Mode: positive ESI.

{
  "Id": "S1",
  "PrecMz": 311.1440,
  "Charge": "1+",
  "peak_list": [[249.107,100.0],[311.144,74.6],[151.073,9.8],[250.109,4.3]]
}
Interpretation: Likely formula C10H20N6O4 ([M+Na]+, ion C10H20N6NaO4+). Another ion of the same compound would help confirm this. (p = 0.87). It comes off at 132 s.
Peaks:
249.107: C8H14N6NaO2+ loss of C2H6O2
311.144: C10H20N6NaO4+ (precursor)

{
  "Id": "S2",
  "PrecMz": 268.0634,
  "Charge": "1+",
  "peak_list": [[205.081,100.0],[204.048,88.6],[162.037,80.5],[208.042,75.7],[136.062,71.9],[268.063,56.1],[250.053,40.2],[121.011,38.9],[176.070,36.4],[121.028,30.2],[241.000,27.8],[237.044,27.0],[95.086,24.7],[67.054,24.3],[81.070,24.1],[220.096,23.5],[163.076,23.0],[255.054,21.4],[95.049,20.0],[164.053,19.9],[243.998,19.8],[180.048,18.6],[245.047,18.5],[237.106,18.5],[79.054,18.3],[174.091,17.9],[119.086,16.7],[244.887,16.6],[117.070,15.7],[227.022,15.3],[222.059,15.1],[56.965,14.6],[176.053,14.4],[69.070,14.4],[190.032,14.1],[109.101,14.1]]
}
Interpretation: Mass differences fit H2O to 250.053, CH2O2 to 222.059, C2H4O2 to 208.042, CH2O2 + H2O to 204.048. Small ions: 136.062 C5H6N5+, 119.086 C9H11+, 117.070 C9H9+, 109.101 C8H13+, 95.086 C7H11+, 95.049 C6H7O+, 81.070 C6H9+, 79.054 C6H7+, 69.070 C5H9+, 67.054 C5H7+. Possible markers: 136.062 (protonated adenine). It comes off at 90 s.

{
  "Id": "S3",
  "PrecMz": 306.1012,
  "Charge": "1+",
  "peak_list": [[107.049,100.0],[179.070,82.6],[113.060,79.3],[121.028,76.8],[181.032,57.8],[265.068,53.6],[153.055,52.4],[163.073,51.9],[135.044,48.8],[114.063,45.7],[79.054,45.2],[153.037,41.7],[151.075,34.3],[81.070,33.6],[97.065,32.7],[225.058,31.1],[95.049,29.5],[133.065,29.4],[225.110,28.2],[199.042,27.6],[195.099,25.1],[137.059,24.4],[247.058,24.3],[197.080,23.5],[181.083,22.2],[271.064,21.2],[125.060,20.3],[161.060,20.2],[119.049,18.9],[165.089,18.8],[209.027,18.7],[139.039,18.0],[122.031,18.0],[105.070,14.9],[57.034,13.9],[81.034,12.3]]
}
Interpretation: Likely formula C12H16O6S ([M+NH4]+, ion C12H20NO6S+). (p = 0.84). It comes off at 143 s.
Peaks:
57.034: C3H5O+
79.054: C6H7+
81.034: C5H5O+
81.070: C6H9+
95.049: C6H7O+
97.065: C6H9O+
105.070: C8H9+
107.049: C7H7O+
113.060: C6H9O2+
119.049: C8H7O+
121.028: C7H5O2+
125.060: C7H9O2+
133.065: C9H9O+
135.044: C8H7O2+
137.059: C8H9O2+
139.039: C7H7O3+
151.075: C9H11O2+
153.037: C8H9OS+
153.055: C8H9O3+
161.060: C10H9O2+
179.070: C10H11O3+
181.032: C9H9O2S+
197.080: C10H13O4+
199.042: C9H11O3S+
209.027: C10H9O3S+ loss of C2H11NO3
225.058: C11H13O3S+ loss of CH7NO3
271.064: C12H15O5S+ loss of H2O + NH3

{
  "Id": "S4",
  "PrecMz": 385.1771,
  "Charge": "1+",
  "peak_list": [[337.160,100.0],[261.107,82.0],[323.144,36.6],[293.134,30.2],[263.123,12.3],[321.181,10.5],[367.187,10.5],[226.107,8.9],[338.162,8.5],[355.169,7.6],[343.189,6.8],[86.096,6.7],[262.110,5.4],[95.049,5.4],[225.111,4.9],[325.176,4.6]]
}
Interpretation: Small ions: 95.049 C6H7O+, 86.096 C5H12N+. It comes off at 221 s.

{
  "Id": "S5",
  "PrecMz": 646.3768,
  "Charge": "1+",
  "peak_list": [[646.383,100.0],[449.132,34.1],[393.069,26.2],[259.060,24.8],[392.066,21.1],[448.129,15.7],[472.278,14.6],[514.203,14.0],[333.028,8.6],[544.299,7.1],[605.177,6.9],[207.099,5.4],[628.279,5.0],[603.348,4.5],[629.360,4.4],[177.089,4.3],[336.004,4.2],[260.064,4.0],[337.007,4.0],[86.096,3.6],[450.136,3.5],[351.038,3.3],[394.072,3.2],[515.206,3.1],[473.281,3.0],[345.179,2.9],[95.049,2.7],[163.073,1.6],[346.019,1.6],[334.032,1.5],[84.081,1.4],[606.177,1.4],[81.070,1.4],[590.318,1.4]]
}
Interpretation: Ion formula C31H53N5NaO8+; adduct and structure open. This scan alone may not settle the call. It comes off at 267 s.

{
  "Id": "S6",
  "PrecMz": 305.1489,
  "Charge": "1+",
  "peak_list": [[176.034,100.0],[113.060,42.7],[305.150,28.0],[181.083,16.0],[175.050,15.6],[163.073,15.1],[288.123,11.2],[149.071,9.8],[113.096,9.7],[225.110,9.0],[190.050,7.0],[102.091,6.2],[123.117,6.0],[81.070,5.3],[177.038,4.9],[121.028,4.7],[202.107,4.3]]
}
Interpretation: Tentative composition C16H21N2O4+. (p = 0.78). It comes off at 175 s.
Peaks:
81.070: C6H9+
102.091: C5H12NO+
113.060: C6H9O2+
113.096: C7H13O+
121.028: C7H5O2+
123.117: C9H15+
149.071: C8H9N2O+
175.050: C9H7N2O2+
176.034: C9H6NO3+
190.050: C10H8NO3+
202.107: C9H16NO4+
288.123: C16H18NO4+ loss of NH3
305.150: C16H21N2O4+ (precursor)

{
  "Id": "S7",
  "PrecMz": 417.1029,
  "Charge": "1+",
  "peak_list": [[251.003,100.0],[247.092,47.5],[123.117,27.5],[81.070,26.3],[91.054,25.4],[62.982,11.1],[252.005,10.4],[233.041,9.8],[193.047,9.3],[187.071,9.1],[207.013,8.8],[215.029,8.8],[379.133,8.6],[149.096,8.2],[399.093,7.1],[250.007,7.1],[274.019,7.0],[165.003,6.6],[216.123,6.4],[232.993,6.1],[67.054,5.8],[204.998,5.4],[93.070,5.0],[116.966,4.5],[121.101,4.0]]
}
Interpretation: Small ions: 149.096 C10H13O+, 123.117 C9H15+, 91.054 C7H7+, 81.070 C6H9+, 67.054 C5H7+. Possible markers: 91.054 (benzyl or tropylium). Tentative formulas, best first: C14H23N2NaO9P+ (score 0.22, explains 87%). It comes off at 156 s.

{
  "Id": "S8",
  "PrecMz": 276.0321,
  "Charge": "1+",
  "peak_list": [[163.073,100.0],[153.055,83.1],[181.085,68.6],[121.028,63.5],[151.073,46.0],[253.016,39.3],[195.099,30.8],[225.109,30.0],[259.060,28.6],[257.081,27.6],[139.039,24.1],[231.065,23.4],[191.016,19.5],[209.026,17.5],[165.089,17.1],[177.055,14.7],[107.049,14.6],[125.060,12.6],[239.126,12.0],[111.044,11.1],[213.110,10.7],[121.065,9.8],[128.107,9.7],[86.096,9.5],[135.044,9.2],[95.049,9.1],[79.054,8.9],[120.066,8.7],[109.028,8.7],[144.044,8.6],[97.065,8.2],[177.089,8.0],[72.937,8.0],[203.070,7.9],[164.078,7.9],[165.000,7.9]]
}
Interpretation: Likely calcium adduct ion: CaC7H14N3O4S+. (p = 0.57). It comes off at 150 s.

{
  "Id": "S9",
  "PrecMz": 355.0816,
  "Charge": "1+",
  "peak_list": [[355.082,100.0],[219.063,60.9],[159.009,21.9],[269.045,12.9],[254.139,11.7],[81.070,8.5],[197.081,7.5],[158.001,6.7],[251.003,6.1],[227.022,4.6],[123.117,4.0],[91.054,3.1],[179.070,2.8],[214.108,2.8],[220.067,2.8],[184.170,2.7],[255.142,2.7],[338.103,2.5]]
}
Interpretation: Small ions: 123.117 C9H15+, 91.054 C7H7+, 81.070 C6H9+. It comes off at 157 s.

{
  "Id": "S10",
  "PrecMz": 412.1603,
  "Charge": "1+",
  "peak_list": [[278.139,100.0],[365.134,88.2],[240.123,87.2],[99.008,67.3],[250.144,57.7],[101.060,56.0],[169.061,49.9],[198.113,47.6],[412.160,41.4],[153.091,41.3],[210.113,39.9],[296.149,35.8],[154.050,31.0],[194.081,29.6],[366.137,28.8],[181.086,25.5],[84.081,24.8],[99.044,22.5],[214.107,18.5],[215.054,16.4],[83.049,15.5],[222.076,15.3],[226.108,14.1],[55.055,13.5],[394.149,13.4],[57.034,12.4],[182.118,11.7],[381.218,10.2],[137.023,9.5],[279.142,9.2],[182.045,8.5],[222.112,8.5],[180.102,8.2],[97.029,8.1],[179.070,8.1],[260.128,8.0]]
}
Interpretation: Likely formula C19H25NO9 ([M+H]+, ion C19H26NO9+). (p = 0.83). It comes off at 211 s.
Peaks:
55.055: C4H7+
57.034: C3H5O+
83.049: C5H7O+
84.081: C5H10N+
97.029: C5H5O2+
99.008: C4H3O3+
99.044: C5H7O2+
101.060: C5H9O2+
137.023: C7H5O3+
153.091: C9H13O2+
154.050: C7H8NO3+
179.070: C10H11O3+
180.102: C10H14NO2+
181.086: C10H13O3+
182.045: C8H8NO4+
182.118: C10H16NO2+
194.081: C10H12NO3+
198.113: C10H16NO3+
210.113: C11H16NO3+
214.107: C10H16NO4+
215.054: C9H11O6+
222.076: C11H12NO4+
222.112: C12H16NO3+
226.108: C11H16NO4+
240.123: C12H18NO4+
250.144: C14H20NO3+
260.128: C15H18NO3+
278.139: C15H20NO4+
296.149: C15H22NO5+
394.149: C19H24NO8+ loss of H2O
412.160: C19H26NO9+ (precursor)

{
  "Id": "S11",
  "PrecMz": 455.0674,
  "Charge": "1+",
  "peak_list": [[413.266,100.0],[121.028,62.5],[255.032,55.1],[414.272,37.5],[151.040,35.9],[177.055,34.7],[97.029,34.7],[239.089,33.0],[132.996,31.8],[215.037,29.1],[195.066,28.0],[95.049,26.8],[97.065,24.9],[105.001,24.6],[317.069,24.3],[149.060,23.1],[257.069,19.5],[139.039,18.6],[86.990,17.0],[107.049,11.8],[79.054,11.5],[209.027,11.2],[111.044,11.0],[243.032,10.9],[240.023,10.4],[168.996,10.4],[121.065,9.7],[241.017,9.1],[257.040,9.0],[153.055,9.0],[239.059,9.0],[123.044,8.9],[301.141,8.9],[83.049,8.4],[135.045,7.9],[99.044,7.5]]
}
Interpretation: Small ions: 153.055 C8H9O3+, 139.039 C7H7O3+, 123.044 C7H7O2+, 121.065 C8H9O+, 111.044 C6H7O2+, 107.049 C7H7O+, 99.044 C5H7O2+, 97.065 C6H9O+, 97.029 C5H5O2+, 95.049 C6H7O+, 83.049 C5H7O+, 79.054 C6H7+. It comes off at 73 s.

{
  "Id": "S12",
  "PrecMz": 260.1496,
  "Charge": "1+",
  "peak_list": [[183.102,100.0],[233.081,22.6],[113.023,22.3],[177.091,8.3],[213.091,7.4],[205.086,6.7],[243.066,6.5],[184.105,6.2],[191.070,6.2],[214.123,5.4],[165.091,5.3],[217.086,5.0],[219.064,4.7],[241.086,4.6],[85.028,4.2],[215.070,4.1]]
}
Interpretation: Small ions: 113.023 C5H5O3+. Tentative formulas, best first: C12H22NO5+ (score 0.19, explains 44%). It comes off at 252 s.

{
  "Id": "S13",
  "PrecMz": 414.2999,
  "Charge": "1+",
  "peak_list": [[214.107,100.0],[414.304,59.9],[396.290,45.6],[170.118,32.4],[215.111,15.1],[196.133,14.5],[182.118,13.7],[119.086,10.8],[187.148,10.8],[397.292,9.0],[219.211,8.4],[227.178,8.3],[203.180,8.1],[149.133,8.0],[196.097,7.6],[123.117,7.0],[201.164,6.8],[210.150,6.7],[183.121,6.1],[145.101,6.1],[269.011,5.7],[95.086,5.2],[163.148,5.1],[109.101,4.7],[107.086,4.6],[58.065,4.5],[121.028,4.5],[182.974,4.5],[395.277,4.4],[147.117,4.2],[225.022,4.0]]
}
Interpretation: Mass differences fit H2O to 396.290. Small ions: 170.118 C9H16NO2+, 163.148 C12H19+, 149.133 C11H17+, 145.101 C11H13+, 123.117 C9H15+, 119.086 C9H11+, 95.086 C7H11+. It comes off at 44 s.

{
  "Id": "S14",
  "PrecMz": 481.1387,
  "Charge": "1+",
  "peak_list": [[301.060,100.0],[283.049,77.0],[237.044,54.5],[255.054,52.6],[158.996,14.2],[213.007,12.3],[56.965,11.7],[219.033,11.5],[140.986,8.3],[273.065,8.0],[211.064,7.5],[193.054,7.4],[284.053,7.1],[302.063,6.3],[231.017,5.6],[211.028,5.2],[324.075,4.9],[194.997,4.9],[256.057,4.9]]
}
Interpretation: Tentative formulas, best first: C20H25N4O8S+ (score 0.13, explains 93%). It comes off at 97 s.

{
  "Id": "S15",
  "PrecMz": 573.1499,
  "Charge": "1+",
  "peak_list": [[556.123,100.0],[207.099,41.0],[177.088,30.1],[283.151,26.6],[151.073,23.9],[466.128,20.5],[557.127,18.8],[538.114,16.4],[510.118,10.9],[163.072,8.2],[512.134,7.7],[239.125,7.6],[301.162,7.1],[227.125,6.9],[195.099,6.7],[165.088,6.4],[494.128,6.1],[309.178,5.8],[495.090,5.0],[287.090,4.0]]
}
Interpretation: Tentative composition C30H25N2O10+. Another ion of the same compound would help confirm this. (p = 0.82). It comes off at 245 s.
Peaks:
466.128: C28H20NO6+
510.118: C29H20NO8+ loss of CH5NO2
512.134: C29H22NO8+ loss of CH3NO2
538.114: C30H20NO9+ loss of H2O + NH3
556.123: C30H22NO10+ loss of NH3

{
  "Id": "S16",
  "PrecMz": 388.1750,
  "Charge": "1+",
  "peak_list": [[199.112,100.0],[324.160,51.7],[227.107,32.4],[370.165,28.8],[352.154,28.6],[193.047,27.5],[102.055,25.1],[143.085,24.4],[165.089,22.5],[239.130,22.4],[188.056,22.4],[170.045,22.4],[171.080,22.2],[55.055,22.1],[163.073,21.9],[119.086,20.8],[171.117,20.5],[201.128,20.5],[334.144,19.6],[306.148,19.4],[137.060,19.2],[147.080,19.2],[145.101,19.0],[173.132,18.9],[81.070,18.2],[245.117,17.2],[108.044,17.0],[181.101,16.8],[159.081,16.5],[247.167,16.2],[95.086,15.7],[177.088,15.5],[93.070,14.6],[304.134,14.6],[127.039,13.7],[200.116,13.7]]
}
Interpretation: [M+H]+ of C21H25NO6; a weak lead is CC=C(C=C(C)C=CC=CC=C(C)C(=O)C1C(=O)NC2(O)CCOC12)C(=O)O or something close to it. (p = 0.50). It comes off at 258 s.
Peaks:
55.055: C4H7+
81.070: C6H9+
93.070: C7H9+
95.086: C7H11+
102.055: C4H8NO2+
108.044: C6H6NO+
119.086: C9H11+
127.039: C6H7O3+
137.060: C8H9O2+
143.085: C11H11+
145.101: C11H13+
147.080: C10H11O+
159.081: C11H11O+
170.045: C7H8NO4+
171.080: C12H11O+
171.117: C13H15+
173.132: C13H17+
181.101: C14H13+
188.056: C7H10NO5+
199.112: C14H15O+
201.128: C14H17O+
227.107: C15H15O2+
239.130: C16H17NO+•
245.117: C15H17O3+
304.134: C20H18NO2+ loss of CH8O4
306.148: C20H20NO2+ loss of CH6O4
324.160: C20H22NO3+ loss of CH2O2 + H2O
334.144: C21H20NO3+ loss of 3 H2O
352.154: C21H22NO4+ loss of 2 H2O
370.165: C21H24NO5+ loss of H2O
Candidates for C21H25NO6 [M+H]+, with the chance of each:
CC=C(C=C(C)C=CC=CC=C(C)C(=O)C1C(=O)NC2(O)CCOC12)C(=O)O: 0.32
not listed: 0.68

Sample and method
Sample origin: Alternaria
Acquired on: Q Exactive
Preparation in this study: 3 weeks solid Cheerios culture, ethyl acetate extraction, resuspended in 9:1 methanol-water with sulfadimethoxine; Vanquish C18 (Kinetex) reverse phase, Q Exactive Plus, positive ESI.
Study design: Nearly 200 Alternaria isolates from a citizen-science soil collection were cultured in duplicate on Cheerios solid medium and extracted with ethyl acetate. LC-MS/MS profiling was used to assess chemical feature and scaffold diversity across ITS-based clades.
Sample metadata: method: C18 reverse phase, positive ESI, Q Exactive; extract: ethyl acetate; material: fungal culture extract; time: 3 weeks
Title: Chemical and Genetic Fungal Diversity
Repository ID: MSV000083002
